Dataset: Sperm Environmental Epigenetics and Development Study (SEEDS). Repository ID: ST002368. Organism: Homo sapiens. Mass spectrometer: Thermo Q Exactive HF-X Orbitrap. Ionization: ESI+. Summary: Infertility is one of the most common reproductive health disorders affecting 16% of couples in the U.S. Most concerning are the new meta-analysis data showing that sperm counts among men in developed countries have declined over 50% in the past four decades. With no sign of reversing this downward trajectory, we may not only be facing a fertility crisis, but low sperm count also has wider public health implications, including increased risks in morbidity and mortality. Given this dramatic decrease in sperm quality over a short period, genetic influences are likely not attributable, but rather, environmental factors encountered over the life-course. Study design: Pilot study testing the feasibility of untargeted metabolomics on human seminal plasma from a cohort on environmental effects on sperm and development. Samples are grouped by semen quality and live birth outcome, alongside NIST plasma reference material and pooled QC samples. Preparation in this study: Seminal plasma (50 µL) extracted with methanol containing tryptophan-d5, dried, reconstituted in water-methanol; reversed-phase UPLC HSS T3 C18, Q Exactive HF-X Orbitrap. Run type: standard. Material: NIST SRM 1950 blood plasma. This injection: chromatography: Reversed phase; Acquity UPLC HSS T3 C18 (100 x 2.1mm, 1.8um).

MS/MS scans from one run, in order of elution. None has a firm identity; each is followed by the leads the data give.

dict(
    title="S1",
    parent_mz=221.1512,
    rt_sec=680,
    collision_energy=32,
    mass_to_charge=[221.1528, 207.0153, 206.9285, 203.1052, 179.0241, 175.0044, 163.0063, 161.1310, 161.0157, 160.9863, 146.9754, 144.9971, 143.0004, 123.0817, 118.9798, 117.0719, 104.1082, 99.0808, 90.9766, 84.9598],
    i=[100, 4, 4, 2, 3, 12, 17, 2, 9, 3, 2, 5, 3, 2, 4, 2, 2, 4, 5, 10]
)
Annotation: Precursor loses C2H4O2 to 161.1310. Fragments with one fitting formula: 99.0808 C6H11O+.

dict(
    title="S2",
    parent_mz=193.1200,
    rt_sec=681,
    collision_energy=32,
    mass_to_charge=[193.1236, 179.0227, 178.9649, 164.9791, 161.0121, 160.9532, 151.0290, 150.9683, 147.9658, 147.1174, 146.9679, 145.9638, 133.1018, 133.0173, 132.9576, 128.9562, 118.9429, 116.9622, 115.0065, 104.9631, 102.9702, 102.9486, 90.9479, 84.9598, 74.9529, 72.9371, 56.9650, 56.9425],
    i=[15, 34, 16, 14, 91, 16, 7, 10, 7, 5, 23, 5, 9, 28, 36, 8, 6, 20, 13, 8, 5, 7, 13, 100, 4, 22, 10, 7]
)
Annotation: No annotation. The spectrum may be mixed.

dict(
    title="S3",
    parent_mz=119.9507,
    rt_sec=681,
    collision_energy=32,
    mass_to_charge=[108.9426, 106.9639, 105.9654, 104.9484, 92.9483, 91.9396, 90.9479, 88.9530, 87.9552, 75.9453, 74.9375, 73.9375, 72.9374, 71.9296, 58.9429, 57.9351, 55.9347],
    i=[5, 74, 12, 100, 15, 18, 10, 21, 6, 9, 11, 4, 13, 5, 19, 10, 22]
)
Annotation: Likely inorganic or metal-containing ion. Confidence 0.80. The spectrum may be mixed.

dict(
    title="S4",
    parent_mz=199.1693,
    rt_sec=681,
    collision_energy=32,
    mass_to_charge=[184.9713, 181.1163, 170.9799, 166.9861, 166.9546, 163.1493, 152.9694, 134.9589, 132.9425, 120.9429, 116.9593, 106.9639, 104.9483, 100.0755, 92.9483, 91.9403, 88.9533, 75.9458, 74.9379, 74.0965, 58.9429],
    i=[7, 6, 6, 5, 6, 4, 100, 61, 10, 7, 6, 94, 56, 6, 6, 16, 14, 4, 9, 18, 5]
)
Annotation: Ion formula probably C12H23O2+. This ion alone may not settle the call. Some main peaks are unassigned, so the spectrum may be mixed. The spectrum may be mixed.

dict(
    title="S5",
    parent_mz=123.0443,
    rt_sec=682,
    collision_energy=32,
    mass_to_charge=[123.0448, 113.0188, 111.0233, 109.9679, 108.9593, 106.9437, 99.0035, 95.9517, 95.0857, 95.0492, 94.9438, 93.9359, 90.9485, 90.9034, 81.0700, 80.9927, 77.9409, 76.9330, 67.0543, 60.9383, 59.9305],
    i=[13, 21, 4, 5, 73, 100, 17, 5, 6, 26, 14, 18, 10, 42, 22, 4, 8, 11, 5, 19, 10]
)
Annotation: Ion formula probably C7H7O2+. This spectrum alone may not be enough to confirm it. Some main peaks are unassigned, so the spectrum may be mixed. The spectrum may be mixed.

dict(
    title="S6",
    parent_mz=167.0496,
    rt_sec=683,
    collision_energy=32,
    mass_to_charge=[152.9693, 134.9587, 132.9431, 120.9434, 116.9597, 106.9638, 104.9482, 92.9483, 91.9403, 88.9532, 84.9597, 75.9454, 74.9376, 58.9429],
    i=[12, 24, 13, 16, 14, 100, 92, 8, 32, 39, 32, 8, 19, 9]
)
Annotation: Likely inorganic or metal-containing ion. Confidence 0.80. The spectrum may be mixed.

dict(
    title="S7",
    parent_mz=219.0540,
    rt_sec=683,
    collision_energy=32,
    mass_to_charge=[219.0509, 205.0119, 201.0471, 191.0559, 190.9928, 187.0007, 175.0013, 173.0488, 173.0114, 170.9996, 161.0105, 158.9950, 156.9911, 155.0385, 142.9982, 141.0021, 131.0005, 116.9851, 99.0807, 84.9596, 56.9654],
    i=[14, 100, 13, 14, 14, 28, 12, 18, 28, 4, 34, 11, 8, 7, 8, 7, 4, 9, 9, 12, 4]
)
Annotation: Fragments with one fitting formula: 99.0807 C6H11O+. The spectrum may be mixed.

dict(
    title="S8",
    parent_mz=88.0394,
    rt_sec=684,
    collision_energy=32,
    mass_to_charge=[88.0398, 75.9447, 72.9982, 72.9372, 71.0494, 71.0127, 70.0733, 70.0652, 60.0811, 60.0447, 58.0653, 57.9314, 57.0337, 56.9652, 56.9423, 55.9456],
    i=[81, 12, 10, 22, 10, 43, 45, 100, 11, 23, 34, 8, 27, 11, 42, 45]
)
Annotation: Likely formula C3H5NO2 ([M+H]+, ion C3H6NO2+). The spectrum may be mixed.

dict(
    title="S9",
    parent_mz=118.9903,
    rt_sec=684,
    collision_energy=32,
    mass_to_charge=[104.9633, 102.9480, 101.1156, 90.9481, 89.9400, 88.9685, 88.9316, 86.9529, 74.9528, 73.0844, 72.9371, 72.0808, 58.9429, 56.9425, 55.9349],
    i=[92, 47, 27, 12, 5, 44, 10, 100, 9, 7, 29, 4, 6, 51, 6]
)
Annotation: Likely inorganic or metal-containing ion. Confidence 0.80. The spectrum may be mixed.

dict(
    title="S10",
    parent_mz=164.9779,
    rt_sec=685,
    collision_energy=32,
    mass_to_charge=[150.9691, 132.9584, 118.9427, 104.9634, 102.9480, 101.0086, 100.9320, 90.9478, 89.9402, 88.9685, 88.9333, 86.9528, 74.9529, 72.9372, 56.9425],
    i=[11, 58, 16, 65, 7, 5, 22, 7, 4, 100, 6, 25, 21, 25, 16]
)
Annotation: Likely inorganic or metal-containing ion. Confidence 0.80. The spectrum may be mixed.

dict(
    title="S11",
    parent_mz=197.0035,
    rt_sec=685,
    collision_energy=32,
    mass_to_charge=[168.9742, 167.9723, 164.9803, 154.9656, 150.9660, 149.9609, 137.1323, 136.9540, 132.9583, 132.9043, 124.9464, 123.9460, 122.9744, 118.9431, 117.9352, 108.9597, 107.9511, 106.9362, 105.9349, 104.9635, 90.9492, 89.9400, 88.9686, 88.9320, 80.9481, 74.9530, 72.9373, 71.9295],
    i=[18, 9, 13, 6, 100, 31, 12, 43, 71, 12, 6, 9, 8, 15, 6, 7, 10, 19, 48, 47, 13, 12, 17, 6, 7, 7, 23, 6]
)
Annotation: Likely inorganic or metal-containing ion. Confidence 0.80. The spectrum may be mixed.

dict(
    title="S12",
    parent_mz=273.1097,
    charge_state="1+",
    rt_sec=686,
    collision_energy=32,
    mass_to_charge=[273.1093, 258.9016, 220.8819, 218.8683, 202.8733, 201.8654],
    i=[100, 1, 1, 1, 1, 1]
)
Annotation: The ion is C14H18NaO4+. This ion alone may not settle the call.

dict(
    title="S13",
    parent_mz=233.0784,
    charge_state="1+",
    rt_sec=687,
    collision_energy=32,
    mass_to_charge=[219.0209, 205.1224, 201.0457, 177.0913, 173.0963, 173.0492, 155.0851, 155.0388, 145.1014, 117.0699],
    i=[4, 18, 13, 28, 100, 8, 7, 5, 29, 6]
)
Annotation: Ion formula probably C11H14NaO4+. This spectrum alone may not be enough to confirm it. Some main peaks are unassigned, so the spectrum may be mixed. The spectrum may be mixed.

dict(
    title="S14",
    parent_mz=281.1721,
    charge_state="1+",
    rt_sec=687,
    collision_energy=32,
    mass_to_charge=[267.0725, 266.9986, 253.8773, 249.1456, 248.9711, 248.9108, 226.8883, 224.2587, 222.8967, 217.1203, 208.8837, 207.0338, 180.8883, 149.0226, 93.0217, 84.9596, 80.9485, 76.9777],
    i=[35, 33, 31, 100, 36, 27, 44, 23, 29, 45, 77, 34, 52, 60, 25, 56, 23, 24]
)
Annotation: Ion formula probably C20H23O+. The selected precursor is its M+2 isotope peak. The spectrum may be mixed.

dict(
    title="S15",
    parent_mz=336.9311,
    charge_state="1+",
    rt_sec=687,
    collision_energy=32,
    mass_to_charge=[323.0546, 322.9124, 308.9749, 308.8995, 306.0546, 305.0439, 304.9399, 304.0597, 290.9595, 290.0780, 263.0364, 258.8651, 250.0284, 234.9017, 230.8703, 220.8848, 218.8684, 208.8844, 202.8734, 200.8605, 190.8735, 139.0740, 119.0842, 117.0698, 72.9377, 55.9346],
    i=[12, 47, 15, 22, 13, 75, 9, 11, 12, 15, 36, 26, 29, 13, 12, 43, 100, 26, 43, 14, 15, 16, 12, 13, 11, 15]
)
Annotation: Likely inorganic or metal-containing ion. Confidence 0.65. The spectrum may be mixed.

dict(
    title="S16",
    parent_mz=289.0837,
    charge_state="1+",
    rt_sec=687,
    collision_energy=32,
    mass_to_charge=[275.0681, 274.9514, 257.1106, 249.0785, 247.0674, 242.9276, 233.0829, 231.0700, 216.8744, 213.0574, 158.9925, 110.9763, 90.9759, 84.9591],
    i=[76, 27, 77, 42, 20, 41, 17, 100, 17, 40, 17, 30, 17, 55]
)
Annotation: The ion is C14H18KO4+. This ion alone may not settle the call. The spectrum may be mixed.

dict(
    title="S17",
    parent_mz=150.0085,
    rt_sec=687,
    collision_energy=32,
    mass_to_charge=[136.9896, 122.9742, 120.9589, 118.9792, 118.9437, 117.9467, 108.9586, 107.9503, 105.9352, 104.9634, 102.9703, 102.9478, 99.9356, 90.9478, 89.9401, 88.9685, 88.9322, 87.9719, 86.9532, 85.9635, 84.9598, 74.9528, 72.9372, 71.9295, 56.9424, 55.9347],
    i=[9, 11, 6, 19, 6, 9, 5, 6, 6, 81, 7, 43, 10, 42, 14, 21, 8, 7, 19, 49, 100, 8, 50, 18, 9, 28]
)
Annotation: Likely inorganic or metal-containing ion. Confidence 0.80. The spectrum may be mixed.

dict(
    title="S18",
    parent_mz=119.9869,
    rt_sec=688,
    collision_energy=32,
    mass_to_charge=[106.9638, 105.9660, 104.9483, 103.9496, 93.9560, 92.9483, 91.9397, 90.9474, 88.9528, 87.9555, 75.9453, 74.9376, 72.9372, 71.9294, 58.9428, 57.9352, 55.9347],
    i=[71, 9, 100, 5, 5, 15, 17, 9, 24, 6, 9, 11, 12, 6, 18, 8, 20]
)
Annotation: Likely inorganic or metal-containing ion. Confidence 0.80. The spectrum may be mixed.

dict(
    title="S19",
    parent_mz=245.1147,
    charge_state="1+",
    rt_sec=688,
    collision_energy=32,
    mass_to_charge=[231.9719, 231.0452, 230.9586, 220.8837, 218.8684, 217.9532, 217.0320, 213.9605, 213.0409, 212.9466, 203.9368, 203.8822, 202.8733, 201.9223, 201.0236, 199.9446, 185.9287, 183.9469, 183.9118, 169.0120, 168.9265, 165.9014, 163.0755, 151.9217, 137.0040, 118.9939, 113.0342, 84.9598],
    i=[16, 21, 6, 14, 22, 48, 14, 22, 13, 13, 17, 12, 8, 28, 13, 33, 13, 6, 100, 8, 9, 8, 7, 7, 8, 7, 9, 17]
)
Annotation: Likely inorganic or metal-containing ion. Confidence 0.80. The spectrum may be mixed.
